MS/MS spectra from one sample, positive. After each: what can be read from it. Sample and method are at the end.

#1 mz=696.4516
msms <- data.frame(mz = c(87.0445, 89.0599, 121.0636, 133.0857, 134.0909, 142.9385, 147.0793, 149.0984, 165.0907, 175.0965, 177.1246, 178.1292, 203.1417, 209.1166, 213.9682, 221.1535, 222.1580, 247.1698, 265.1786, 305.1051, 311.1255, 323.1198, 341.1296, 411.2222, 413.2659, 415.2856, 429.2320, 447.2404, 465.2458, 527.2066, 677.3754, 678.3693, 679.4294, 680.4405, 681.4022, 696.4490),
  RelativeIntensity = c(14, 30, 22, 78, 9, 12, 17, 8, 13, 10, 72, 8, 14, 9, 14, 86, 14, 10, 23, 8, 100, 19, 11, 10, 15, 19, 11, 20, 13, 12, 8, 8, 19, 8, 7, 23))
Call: Likely formula C34H62O13 ([M+NH4]+, ion C34H66NO13+). (p = 0.90). Retention time: 338 s.
Candidates for C34H62O13 [M+NH4]+, with the chance of each: CC(C)(C)c1ccc(OCCOCCOCCOCCOCCOCCOCCOCCOCCOCCOCCOCCO)cc1 (in silico): 0.20; Cc1ccc(C(C)C)c(OCCOCCOCCOCCOCCOCCOCCOCCOCCOCCOCCOCCO)c1: 0.06; not listed: 0.74
Fragment ions: m/z 87.0445 C4H7O2+; m/z 89.0599 C4H9O2+; m/z 121.0636 C8H9O+; m/z 147.0793 C10H11O+; m/z 165.0907 C10H13O2+; m/z 175.0965 C8H15O4+; m/z 203.1417 C14H19O+; m/z 209.1166 C12H17O3+; m/z 221.1535 C14H21O2+; m/z 265.1786 C16H25O3+; m/z 411.2222 C18H35O10+; m/z 429.2320 C18H37O11+; m/z 447.2404 C18H39O12+; m/z 696.4490 C34H66NO13+ precursor

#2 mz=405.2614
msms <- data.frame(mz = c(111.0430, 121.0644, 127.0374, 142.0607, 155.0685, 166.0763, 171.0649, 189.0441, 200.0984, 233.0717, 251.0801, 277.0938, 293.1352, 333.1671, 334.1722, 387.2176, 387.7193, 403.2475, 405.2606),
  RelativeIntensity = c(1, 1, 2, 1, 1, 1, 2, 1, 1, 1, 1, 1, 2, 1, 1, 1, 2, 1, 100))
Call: Tentative composition C22H38NaO5+. Another ion of the same compound would help confirm this. Retention time: 393 s.

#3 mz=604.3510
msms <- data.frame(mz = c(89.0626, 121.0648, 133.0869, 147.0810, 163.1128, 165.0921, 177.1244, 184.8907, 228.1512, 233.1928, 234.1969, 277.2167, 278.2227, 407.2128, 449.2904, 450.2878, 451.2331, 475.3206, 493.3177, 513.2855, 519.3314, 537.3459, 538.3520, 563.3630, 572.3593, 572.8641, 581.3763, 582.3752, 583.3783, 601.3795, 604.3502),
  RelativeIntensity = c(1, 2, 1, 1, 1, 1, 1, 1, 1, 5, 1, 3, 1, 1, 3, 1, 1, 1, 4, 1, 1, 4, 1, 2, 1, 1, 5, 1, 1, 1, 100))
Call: Precursor loses C3H9NO2 to 513.2855. By mass alone: 121.0648 C8H9O+. No formula scored well. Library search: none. Retention time: 541 s.

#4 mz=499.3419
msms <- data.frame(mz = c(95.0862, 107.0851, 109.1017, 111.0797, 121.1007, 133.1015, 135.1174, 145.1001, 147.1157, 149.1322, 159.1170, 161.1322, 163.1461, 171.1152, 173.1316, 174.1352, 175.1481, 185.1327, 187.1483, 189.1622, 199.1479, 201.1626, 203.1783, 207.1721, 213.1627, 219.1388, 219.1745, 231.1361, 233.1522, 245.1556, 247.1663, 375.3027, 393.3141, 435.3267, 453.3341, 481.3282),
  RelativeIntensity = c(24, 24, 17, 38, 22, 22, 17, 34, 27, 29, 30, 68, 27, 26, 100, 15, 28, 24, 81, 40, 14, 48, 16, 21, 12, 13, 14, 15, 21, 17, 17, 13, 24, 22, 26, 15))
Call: Likely formula C31H46O5 ([M+H]+, ion C31H47O5+). (p = 0.85). Retention time: 348 s.
Fragment ions: m/z 107.0851 C8H11+; m/z 109.1017 C8H13+; m/z 111.0797 C7H11O+; m/z 121.1007 C9H13+; m/z 135.1174 C10H15+; m/z 145.1001 C11H13+; m/z 147.1157 C11H15+; m/z 149.1322 C11H17+; m/z 159.1170 C12H15+; m/z 161.1322 C12H17+; m/z 173.1316 C13H17+; m/z 175.1481 C13H19+; m/z 185.1327 C14H17+; m/z 187.1483 C14H19+; m/z 189.1622 C14H21+; m/z 199.1479 C15H19+; m/z 201.1626 C15H21+; m/z 203.1783 C15H23+; m/z 213.1627 C16H21+; m/z 219.1745 C15H23O+; m/z 233.1522 C15H21O2+; m/z 375.3027 C28H39+ (loss of C3H8O5); m/z 393.3141 C28H41O+ (loss of C3H6O4); m/z 453.3341 C30H45O3+ (loss of CH2O2); m/z 481.3282 C31H45O4+ (loss of H2O)

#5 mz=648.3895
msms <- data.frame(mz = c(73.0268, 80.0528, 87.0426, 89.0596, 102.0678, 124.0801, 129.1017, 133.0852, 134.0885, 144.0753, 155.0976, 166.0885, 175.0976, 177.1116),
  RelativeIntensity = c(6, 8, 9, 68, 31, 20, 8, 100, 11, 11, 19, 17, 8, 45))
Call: By mass alone: 129.1017 C6H13N2O+, 89.0596 C4H9O2+. No formula scored well. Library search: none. Retention time: 254 s.

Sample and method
Organism: Homo sapiens
Acquired on: maXis
Preparation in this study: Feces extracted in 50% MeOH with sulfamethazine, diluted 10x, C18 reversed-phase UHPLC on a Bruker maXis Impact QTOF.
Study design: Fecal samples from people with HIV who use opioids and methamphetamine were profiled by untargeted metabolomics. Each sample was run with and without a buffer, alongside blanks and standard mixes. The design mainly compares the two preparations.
Extract: 50% methanol
Treatment: with buffer
Clinical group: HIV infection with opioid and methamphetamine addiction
Method: C18 RP-UHPLC, Bruker maXis Impact
Material: feces
Study: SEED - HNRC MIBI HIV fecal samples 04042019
